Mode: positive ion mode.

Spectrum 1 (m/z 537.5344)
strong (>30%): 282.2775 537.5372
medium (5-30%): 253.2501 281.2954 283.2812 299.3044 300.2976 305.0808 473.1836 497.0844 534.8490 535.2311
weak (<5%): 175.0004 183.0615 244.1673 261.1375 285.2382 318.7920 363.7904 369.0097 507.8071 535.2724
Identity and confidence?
The ion is C34H69N2O2+. This scan alone may not settle the call. It comes off at 10.3 min.

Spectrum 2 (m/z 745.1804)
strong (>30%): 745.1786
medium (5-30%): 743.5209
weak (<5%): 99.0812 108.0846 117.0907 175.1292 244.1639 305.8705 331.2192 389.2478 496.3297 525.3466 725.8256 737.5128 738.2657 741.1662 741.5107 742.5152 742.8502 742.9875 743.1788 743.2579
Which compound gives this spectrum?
Fragments with one fitting formula: 99.0812 C6H11O+. It comes off at 10.4 min.

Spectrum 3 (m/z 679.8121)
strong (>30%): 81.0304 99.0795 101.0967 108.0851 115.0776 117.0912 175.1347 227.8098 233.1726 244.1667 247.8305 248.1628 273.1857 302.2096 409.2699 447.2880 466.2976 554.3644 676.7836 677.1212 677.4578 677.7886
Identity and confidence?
Fragments with one fitting formula: 117.0912 C6H13O2+, 101.0967 C6H13O+. It comes off at 9.7 min.

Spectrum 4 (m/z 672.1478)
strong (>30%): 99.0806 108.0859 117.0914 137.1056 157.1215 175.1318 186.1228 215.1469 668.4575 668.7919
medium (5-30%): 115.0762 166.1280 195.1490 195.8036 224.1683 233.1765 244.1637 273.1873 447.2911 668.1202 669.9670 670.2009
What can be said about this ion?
Fragments with one fitting formula: 117.0914 C6H13O2+, 99.0806 C6H11O+. It comes off at 9.7 min.

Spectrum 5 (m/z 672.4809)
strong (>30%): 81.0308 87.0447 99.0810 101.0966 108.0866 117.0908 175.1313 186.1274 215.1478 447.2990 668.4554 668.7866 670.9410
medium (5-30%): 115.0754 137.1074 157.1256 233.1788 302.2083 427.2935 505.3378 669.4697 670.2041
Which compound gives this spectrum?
Fragments with one fitting formula: 137.1074 C8H13N2+, 115.0754 C6H11O2+, 101.0966 C6H13O+, 99.0810 C6H11O+, 87.0447 C4H7O2+. It comes off at 9.7 min.

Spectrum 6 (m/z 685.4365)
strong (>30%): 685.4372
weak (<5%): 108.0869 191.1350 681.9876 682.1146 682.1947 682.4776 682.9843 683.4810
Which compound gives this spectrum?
The ion is C42H63NaO4P+. This ion alone may not settle the call. It comes off at 10.1 min.

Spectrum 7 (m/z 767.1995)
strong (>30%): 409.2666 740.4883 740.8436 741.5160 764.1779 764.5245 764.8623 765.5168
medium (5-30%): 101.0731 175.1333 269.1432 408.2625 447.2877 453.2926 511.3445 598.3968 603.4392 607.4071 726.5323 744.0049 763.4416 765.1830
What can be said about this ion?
Tentative composition C32H40NaO20+. Much of the strong signal is not assigned to this ion. It comes off at 10.2 min.

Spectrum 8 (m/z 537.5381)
strong (>30%): 282.2784 [C18H36NO+] 537.5385 [C34H69N2O2+ (precursor)]
medium (5-30%): 281.2926 283.2823 284.2906 299.3067 [C18H39N2O+] 300.3043
weak (<5%): 162.0024 200.9740 209.0834 229.1151 253.2648 264.2628 281.1358 282.2021 298.8723 302.9651 309.1589 311.2242 408.7847 489.8113 491.2648
Identity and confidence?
Tentatively N-[2-(hexadecanoylamino)ethyl]hexadecanamide, CCCCCCCCCCCCCCCC(=O)NCCNC(=O)CCCCCCCCCCCCCCC or a related isomer (C34H68N2O2, [M+H]+). This scan alone may not settle the call. It comes off at 10.3 min.
Ranked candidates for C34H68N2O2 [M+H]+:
- 56% N-[2-(hexadecanoylamino)ethyl]hexadecanamide, CCCCCCCCCCCCCCCC(=O)NCCNC(=O)CCCCCCCCCCCCCCC
- 44% something else

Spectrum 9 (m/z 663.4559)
strong (>30%): 327.0763 383.1409 [C22H24O4P+] 495.2658 [C30H40O4P+ (C12H24 lost)] 496.2709 551.3271 [C34H48O4P+ (C8H16 lost)] 607.3972 663.4547 [C42H64O4P+ (precursor)]
medium (5-30%): 251.0459 [C12H12O4P+] 384.1438 439.2021 [C26H32O4P+] 440.2074 552.3307 608.3943
weak (<5%): 108.0862 328.0780 364.1693 447.2938 456.7494 553.3286 606.3776 607.3077 660.4598
Best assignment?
Likely formula C42H63O4P ([M+H]+, ion C42H64O4P+). This scan alone may not settle the call. It comes off at 10.0 min.
Ranked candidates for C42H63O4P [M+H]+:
- 29% Tris(2,4-di-tert-butylphenyl)phosphate, CC(C)(C)c1ccc(OP(=O)(Oc2ccc(C(C)(C)C)cc2C(C)(C)C)Oc2ccc(C(C)(C)C)cc2C(C)(C)C)c(C(C)(C)C)c1
- 71% something else

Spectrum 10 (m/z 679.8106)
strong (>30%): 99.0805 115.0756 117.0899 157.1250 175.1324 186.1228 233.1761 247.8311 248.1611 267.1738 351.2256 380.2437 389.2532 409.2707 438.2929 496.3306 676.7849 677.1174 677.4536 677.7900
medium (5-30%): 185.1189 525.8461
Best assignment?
Fragments with one fitting formula: 115.0756 C6H11O2+, 99.0805 C6H11O+. It comes off at 9.7 min.

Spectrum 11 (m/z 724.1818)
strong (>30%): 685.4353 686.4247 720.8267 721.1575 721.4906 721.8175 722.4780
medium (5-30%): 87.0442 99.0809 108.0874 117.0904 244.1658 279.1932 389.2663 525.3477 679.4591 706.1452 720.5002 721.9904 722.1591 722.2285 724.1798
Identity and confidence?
Fragments with one fitting formula: 99.0809 C6H11O+, 87.0442 C4H7O2+. It comes off at 10.2 min.

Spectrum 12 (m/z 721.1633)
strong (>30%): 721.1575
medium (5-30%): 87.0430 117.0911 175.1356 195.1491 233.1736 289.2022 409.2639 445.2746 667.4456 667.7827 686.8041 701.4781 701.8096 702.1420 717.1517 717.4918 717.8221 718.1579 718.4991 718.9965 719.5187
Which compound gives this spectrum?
Fragments with one fitting formula: 117.0911 C6H13O2+. It comes off at 9.8 min.

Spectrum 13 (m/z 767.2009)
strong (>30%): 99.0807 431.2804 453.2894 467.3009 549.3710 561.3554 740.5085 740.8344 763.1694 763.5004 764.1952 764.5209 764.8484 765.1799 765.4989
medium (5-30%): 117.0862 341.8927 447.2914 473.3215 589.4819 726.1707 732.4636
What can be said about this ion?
Tentative composition C32H40NaO20+. Much of the strong signal is not assigned to this ion. It comes off at 10.3 min.

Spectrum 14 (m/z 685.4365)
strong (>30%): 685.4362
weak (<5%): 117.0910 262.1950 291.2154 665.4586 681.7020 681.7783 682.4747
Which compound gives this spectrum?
The ion is C42H63NaO4P+. This ion alone may not settle the call. It comes off at 10.0 min.

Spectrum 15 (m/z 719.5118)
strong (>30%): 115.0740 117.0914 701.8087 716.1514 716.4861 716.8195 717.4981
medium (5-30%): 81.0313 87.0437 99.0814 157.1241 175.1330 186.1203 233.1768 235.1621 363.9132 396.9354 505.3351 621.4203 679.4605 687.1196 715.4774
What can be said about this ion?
Fragments with one fitting formula: 117.0914 C6H13O2+, 87.0437 C4H7O2+. It comes off at 9.9 min.

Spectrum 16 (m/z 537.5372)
strong (>30%): 282.2793 [C18H36NO+] 537.5381 [C34H69N2O2+ (precursor)]
medium (5-30%): 281.2908 282.2376 283.2850 299.3035 489.7985 535.3224
weak (<5%): 132.9874 237.1106 285.2850 295.1530 299.2629 310.3127 311.1464 368.9861 372.1888 399.8184 431.1805 478.0535 517.9952 535.4246
Best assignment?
Tentatively N-[2-(hexadecanoylamino)ethyl]hexadecanamide, CCCCCCCCCCCCCCCC(=O)NCCNC(=O)CCCCCCCCCCCCCCC or a related isomer (C34H68N2O2, [M+H]+). This scan alone may not settle the call. It comes off at 10.4 min.
Ranked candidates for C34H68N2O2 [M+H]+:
- 58% N-[2-(hexadecanoylamino)ethyl]hexadecanamide, CCCCCCCCCCCCCCCC(=O)NCCNC(=O)CCCCCCCCCCCCCCC
- 42% something else

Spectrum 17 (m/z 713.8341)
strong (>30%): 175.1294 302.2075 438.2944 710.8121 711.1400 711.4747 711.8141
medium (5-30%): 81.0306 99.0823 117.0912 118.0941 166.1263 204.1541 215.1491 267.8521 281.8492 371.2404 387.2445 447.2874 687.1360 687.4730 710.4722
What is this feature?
Fragments with one fitting formula: 117.0912 C6H13O2+. It comes off at 9.8 min.
